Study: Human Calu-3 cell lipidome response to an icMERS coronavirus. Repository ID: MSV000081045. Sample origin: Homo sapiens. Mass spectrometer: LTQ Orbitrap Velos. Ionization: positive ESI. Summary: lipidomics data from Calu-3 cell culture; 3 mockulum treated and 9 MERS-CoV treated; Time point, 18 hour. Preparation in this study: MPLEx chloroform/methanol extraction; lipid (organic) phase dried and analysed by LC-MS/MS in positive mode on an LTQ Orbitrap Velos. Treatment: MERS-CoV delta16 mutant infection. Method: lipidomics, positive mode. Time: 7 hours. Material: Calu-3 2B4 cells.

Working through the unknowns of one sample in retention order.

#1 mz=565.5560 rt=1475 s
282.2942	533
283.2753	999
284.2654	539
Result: Tentative composition C36H71N2O2+. What was isolated is the M+2 isotope of that ion.

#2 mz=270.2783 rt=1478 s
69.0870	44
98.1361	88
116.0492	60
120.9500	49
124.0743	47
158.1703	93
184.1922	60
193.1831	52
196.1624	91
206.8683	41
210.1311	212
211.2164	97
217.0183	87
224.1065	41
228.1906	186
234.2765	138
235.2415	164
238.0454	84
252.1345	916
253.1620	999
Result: Tentative composition C17H36NO+.

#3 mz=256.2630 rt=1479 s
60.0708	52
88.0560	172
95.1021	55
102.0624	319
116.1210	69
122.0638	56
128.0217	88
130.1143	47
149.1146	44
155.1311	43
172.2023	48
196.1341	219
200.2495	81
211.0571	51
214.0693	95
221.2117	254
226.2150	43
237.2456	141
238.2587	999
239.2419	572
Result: Tentative composition C16H34NO+.
